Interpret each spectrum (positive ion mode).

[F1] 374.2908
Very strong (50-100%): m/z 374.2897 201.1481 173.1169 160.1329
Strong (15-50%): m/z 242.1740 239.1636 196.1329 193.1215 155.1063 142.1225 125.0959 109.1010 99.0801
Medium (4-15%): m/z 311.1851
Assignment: Best ion formula, uncertain: C20H40NO5+. (p = 0.79). Observed at 259 s.
Peaks: 99.0801 C6H11O+; 109.1010 C8H13+; 142.1225 C8H16NO+; 155.1063 C9H15O2+; 160.1329 C8H18NO2+; 173.1169 C9H17O3+; 193.1215 C12H17O2+; 196.1329 C11H18NO2+; 201.1481 C11H21O3+; 242.1740 C13H24NO3+; 374.2897 precursor

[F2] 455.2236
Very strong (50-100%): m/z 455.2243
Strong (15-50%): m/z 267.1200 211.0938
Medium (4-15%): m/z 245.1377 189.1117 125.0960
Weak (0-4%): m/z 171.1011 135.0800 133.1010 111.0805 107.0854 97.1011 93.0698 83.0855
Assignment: Best ion formula, uncertain: C21H36NaO9+. Observed at 257 s.
Peaks: 83.0855 C6H11+; 93.0698 C7H9+; 97.1011 C7H13+; 107.0854 C8H11+; 111.0805 C7H11O+; 171.1011 C9H15O3+; 189.1117 C9H17O4+; 211.0938 C9H16NaO4+; 245.1377 C12H21O5+; 267.1200 C12H20NaO5+; 455.2243 precursor

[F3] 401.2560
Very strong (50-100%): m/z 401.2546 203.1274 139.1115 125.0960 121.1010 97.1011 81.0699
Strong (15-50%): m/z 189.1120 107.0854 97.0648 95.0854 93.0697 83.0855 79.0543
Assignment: Fragments with one fitting formula: 139.1115 C9H15O+, 107.0854 C8H11+, 97.1011 C7H13+, 97.0648 C6H9O+, 95.0854 C7H11+, 93.0697 C7H9+, 83.0855 C6H11+, 81.0699 C6H9+, 79.0543 C6H7+. Candidate ion formulas, none certain: C20H38N2O4P+ (score 0.28, explains 97%). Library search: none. Observed at 262 s.

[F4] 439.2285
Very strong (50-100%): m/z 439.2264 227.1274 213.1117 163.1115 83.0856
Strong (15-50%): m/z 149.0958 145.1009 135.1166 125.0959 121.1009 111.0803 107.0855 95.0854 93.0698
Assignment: Fragments with one fitting formula: 163.1115 C11H15O+, 149.0958 C10H13O+, 145.1009 C11H13+, 135.1166 C10H15+, 111.0803 C7H11O+, 107.0855 C8H11+, 95.0854 C7H11+, 93.0698 C7H9+, 83.0856 C6H11+. Candidate ion formulas, none certain: C18H35N2O10+ (score 0.35, explains 97%). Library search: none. Observed at 271 s.

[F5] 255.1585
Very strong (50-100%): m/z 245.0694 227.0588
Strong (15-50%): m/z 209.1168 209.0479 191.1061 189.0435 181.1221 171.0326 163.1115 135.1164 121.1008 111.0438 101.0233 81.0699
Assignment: Likely formula C14H22O4 ([M+H]+, ion C14H23O4+). A better scan would help confirm this. (p = 0.76). Observed at 258 s.
Peaks: 81.0699 C6H9+; 101.0233 C4H5O3+; 111.0438 C6H7O2+; 135.1164 C10H15+; 163.1115 C11H15O+; 181.1221 C11H17O2+; 191.1061 C12H15O2+; 209.1168 C12H17O3+

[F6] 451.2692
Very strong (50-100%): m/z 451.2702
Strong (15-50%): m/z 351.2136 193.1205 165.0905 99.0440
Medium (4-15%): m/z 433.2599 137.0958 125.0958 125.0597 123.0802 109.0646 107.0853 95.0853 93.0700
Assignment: Neutral losses: H2O to 433.2599. Fragments with one fitting formula: 137.0958 C9H13O+, 125.0597 C7H9O2+, 109.0646 C7H9O+, 107.0853 C8H11+, 99.0440 C5H7O2+, 95.0853 C7H11+, 93.0700 C7H9+. No formula scored well. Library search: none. Observed at 264 s.

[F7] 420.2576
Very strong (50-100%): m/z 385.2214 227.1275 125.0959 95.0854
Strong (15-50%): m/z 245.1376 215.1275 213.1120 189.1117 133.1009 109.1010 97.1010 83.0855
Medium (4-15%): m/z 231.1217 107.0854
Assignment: Best ion formula, uncertain: C20H38NO8+. Observed at 265 s.
Peaks: 83.0855 C6H11+; 95.0854 C7H11+; 97.1010 C7H13+; 107.0854 C8H11+; 109.1010 C8H13+; 189.1117 C9H17O4+; 213.1120 C11H17O4+; 215.1275 C11H19O4+; 227.1275 C12H19O4+; 231.1217 C11H19O5+; 245.1376 C12H21O5+; 385.2214 C20H33O7+

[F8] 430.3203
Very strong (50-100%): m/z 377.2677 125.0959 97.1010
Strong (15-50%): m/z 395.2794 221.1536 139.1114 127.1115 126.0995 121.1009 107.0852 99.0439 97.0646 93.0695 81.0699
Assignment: Fragments with one fitting formula: 139.1114 C9H15O+, 127.1115 C8H15O+, 107.0852 C8H11+, 99.0439 C5H7O2+, 97.1010 C7H13+, 97.0646 C6H9O+, 93.0695 C7H9+, 81.0699 C6H9+. No formula scored well. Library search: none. Observed at 269 s.

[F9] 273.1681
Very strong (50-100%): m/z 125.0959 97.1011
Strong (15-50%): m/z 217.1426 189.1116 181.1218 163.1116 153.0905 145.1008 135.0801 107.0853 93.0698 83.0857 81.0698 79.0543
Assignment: Best ion formula, uncertain: C14H25O5+. (p = 0.64). Observed at 267 s.
Peaks: 79.0543 C6H7+; 81.0698 C6H9+; 83.0857 C6H11+; 93.0698 C7H9+; 97.1011 C7H13+; 107.0853 C8H11+; 145.1008 C11H13+; 153.0905 C9H13O2+; 163.1116 C11H15O+; 181.1218 C11H17O2+; 189.1116 C9H17O4+; 217.1426 C11H21O4+

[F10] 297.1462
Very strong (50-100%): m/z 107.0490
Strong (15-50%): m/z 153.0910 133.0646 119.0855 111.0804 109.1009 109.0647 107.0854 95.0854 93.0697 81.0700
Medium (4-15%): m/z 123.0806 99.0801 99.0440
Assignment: Best ion formula, uncertain: C19H21O3+. (p = 0.66). Observed at 267 s.
Peaks: 81.0700 C6H9+; 93.0697 C7H9+; 95.0854 C7H11+; 99.0440 C5H7O2+; 99.0801 C6H11O+; 107.0490 C7H7O+; 107.0854 C8H11+; 109.0647 C7H9O+; 109.1009 C8H13+; 111.0804 C7H11O+; 119.0855 C9H11+; 133.0646 C9H9O+; 153.0910 C9H13O2+

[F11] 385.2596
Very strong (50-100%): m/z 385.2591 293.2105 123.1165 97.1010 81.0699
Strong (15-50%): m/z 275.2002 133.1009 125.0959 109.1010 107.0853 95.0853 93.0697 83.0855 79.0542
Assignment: Best ion formula, uncertain: C21H37O6+. (p = 0.70). Observed at 275 s.
Peaks: 79.0542 C6H7+; 81.0699 C6H9+; 83.0855 C6H11+; 93.0697 C7H9+; 95.0853 C7H11+; 97.1010 C7H13+; 107.0853 C8H11+; 109.1010 C8H13+; 123.1165 C9H15+; 275.2002 C18H27O2+; 293.2105 C18H29O3+; 385.2591 precursor

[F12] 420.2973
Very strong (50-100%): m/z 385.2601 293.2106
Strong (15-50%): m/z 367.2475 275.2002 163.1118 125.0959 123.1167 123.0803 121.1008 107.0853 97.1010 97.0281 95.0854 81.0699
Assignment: Neutral losses: H2O + NH3 to 385.2601. Fragments with one fitting formula: 163.1118 C11H15O+, 123.1167 C9H15+, 107.0853 C8H11+, 97.1010 C7H13+, 97.0281 C5H5O2+, 95.0854 C7H11+, 81.0699 C6H9+. No formula scored well. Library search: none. Observed at 275 s.

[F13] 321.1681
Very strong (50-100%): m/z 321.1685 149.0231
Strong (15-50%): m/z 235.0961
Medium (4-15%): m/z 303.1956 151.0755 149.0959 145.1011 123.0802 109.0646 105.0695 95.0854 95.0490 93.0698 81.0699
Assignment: Likely formula C18H24O5 ([M+H]+, ion C18H25O5+). (p = 0.79). Observed at 260 s.
Peaks: 81.0699 C6H9+; 93.0698 C7H9+; 95.0490 C6H7O+; 95.0854 C7H11+; 105.0695 C8H9+; 109.0646 C7H9O+; 145.1011 C11H13+; 149.0231 C8H5O3+; 149.0959 C10H13O+; 151.0755 C9H11O2+; 235.0961 C13H15O4+; 321.1685 precursor

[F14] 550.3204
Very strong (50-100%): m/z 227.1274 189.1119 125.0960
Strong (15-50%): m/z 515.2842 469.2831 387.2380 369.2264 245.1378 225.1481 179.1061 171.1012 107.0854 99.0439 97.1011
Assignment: Likely formula C26H44O11 ([M+NH4]+, ion C26H48NO11+). A better scan would help confirm this. (p = 0.89). Observed at 277 s.
Peaks: 97.1011 C7H13+; 99.0439 C5H7O2+; 107.0854 C8H11+; 171.1012 C9H15O3+; 179.1061 C11H15O2+; 189.1119 C9H17O4+; 225.1481 C13H21O3+; 227.1274 C12H19O4+; 245.1378 C12H21O5+; 369.2264 C20H33O6+; 387.2380 C20H35O7+; 515.2842 C26H43O10+

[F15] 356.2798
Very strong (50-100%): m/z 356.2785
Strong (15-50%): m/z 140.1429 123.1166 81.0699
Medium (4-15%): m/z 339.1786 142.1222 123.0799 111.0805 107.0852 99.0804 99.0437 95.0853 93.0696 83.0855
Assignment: Best ion formula, uncertain: C20H38NO4+. (p = 0.79). Observed at 255 s.
Peaks: 81.0699 C6H9+; 83.0855 C6H11+; 93.0696 C7H9+; 95.0853 C7H11+; 99.0437 C5H7O2+; 99.0804 C6H11O+; 107.0852 C8H11+; 111.0805 C7H11O+; 123.1166 C9H15+; 140.1429 C9H18N+; 142.1222 C8H16NO+; 356.2785 precursor

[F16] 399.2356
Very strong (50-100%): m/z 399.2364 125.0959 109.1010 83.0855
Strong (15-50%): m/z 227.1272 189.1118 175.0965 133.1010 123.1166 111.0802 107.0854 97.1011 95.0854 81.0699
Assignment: Best ion formula, uncertain: C21H35O7+. This ion alone may not settle the call. (p = 0.81). Observed at 270 s.
Peaks: 81.0699 C6H9+; 83.0855 C6H11+; 95.0854 C7H11+; 97.1011 C7H13+; 107.0854 C8H11+; 109.1010 C8H13+; 111.0802 C7H11O+; 123.1166 C9H15+; 175.0965 C8H15O4+; 189.1118 C9H17O4+; 227.1272 C12H19O4+; 399.2364 precursor

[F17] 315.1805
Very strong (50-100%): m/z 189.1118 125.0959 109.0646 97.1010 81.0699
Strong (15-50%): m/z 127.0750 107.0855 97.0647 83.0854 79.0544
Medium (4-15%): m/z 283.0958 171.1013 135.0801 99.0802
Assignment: Likely formula C16H26O6 ([M+H]+, ion C16H27O6+). (p = 0.83). Observed at 260 s.
Peaks: 79.0544 C6H7+; 81.0699 C6H9+; 83.0854 C6H11+; 97.0647 C6H9O+; 97.1010 C7H13+; 99.0802 C6H11O+; 107.0855 C8H11+; 109.0646 C7H9O+; 127.0750 C7H11O2+; 171.1013 C9H15O3+; 189.1118 C9H17O4+

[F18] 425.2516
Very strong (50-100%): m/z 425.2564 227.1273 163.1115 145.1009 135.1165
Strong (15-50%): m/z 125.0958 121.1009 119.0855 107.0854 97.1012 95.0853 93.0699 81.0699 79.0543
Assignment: Fragments with one fitting formula: 163.1115 C11H15O+, 145.1009 C11H13+, 135.1165 C10H15+, 119.0855 C9H11+, 107.0854 C8H11+, 97.1012 C7H13+, 95.0853 C7H11+, 93.0699 C7H9+, 81.0699 C6H9+, 79.0543 C6H7+. Candidate ion formulas, none certain: C23H37O7+ (score 0.22, explains 96%). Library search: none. Observed at 273 s.

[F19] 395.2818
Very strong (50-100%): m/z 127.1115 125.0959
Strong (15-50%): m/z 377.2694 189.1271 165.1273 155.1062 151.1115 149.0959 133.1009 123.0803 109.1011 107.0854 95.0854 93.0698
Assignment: Fragments with one fitting formula: 165.1273 C11H17O+, 155.1062 C9H15O2+, 151.1115 C10H15O+, 149.0959 C10H13O+, 127.1115 C8H15O+, 109.1011 C8H13+, 107.0854 C8H11+, 95.0854 C7H11+, 93.0698 C7H9+. Candidate ion formulas, none certain: C20H43O5S+ (score 0.20, explains 91%); C22H40N2O2P+ (score 0.11, explains 91%). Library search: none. Observed at 270 s.

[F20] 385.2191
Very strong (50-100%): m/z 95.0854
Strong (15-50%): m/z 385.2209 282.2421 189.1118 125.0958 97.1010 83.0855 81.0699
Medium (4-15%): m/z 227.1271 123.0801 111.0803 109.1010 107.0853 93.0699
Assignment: Fragments with one fitting formula: 111.0803 C7H11O+, 109.1010 C8H13+, 107.0853 C8H11+, 97.1010 C7H13+, 95.0854 C7H11+, 93.0699 C7H9+, 83.0855 C6H11+, 81.0699 C6H9+. Candidate ion formulas, none certain: C18H34NaO7+ (score 0.24, explains 92%). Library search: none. Observed at 259 s.

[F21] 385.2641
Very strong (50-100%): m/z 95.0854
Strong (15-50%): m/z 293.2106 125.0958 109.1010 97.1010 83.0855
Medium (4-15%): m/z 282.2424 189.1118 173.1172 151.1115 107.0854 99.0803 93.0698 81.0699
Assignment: Fragments with one fitting formula: 173.1172 C9H17O3+, 151.1115 C10H15O+, 109.1010 C8H13+, 107.0854 C8H11+, 99.0803 C6H11O+, 97.1010 C7H13+, 95.0854 C7H11+, 93.0698 C7H9+, 83.0855 C6H11+, 81.0699 C6H9+. No formula scored well. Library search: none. Observed at 254 s.

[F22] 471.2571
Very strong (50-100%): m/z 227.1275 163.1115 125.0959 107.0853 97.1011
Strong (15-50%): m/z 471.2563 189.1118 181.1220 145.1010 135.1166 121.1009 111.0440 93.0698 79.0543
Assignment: Likely formula C24H38O9 ([M+H]+, ion C24H39O9+). (p = 0.77). Observed at 255 s.
Peaks: 79.0543 C6H7+; 93.0698 C7H9+; 97.1011 C7H13+; 107.0853 C8H11+; 111.0440 C6H7O2+; 135.1166 C10H15+; 145.1010 C11H13+; 163.1115 C11H15O+; 181.1220 C11H17O2+; 189.1118 C9H17O4+; 227.1275 C12H19O4+; 471.2563 precursor

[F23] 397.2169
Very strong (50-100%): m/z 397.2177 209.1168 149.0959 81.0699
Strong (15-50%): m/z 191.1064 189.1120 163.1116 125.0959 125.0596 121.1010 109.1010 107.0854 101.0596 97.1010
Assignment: Fragments with one fitting formula: 163.1116 C11H15O+, 149.0959 C10H13O+, 125.0596 C7H9O2+, 109.1010 C8H13+, 107.0854 C8H11+, 101.0596 C5H9O2+, 97.1010 C7H13+, 81.0699 C6H9+. No formula scored well. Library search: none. Observed at 253 s.

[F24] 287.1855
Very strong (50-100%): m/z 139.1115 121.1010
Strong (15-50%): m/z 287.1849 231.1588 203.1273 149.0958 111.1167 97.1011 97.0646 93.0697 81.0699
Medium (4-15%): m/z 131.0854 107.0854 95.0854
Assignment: Likely formula C15H26O5 ([M+H]+, ion C15H27O5+). (p = 0.85). Observed at 262 s.
Peaks: 81.0699 C6H9+; 93.0697 C7H9+; 95.0854 C7H11+; 97.0646 C6H9O+; 97.1011 C7H13+; 107.0854 C8H11+; 111.1167 C8H15+; 131.0854 C10H11+; 139.1115 C9H15O+; 149.0958 C10H13O+; 203.1273 C10H19O4+; 231.1588 C12H23O4+; 287.1849 precursor

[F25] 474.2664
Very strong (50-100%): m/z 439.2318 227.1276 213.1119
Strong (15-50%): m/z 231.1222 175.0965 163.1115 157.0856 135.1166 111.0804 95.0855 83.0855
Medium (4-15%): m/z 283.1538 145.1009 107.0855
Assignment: Fragments with one fitting formula: 163.1115 C11H15O+, 157.0856 C8H13O3+, 145.1009 C11H13+, 135.1166 C10H15+, 111.0804 C7H11O+, 107.0855 C8H11+, 95.0855 C7H11+, 83.0855 C6H11+. No formula scored well. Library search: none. Observed at 272 s.

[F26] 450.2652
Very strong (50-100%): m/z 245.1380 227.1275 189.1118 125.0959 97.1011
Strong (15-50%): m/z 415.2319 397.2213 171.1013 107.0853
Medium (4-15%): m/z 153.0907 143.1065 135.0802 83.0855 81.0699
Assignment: Fragments with one fitting formula: 171.1013 C9H15O3+, 107.0853 C8H11+, 97.1011 C7H13+, 83.0855 C6H11+. No formula scored well. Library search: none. Observed at 256 s.

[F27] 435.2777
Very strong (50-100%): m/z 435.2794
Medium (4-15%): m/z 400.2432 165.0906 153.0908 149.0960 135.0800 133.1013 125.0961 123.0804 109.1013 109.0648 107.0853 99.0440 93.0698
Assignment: Best ion formula, uncertain: C21H40NO8+. The selected precursor is its M+1 isotope peak. (p = 0.74). Observed at 266 s.

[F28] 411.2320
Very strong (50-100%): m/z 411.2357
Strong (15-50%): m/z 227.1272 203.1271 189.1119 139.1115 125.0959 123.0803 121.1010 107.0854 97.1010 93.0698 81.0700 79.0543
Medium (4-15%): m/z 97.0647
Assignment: Fragments with one fitting formula: 139.1115 C9H15O+, 107.0854 C8H11+, 97.1010 C7H13+, 97.0647 C6H9O+, 93.0698 C7H9+, 81.0700 C6H9+, 79.0543 C6H7+. Candidate ion formulas, none certain: C21H35N2O4S+ (score 0.11, explains 100%). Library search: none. Observed at 270 s.

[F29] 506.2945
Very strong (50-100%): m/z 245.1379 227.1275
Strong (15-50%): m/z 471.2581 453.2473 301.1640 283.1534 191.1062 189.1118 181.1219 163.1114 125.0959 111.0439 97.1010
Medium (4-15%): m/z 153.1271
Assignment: Best ion formula, uncertain: C24H44NO10+. (p = 0.88). Observed at 262 s.
Peaks: 97.1010 C7H13+; 111.0439 C6H7O2+; 153.1271 C10H17O+; 163.1114 C11H15O+; 181.1219 C11H17O2+; 189.1118 C9H17O4+; 191.1062 C12H15O2+; 227.1275 C12H19O4+; 245.1379 C12H21O5+; 283.1534 C15H23O5+; 301.1640 C15H25O6+; 453.2473 C24H37O8+; 471.2581 C24H39O9+

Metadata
Species named by the depositors: Homo sapiens
Mass spectrometer: Q Exactive
Preparation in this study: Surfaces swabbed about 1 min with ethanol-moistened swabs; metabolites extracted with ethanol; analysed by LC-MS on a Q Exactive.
Setting: house
Extract: ethanol
Material: surface swab
Title: Homechem LCMS data
Tags: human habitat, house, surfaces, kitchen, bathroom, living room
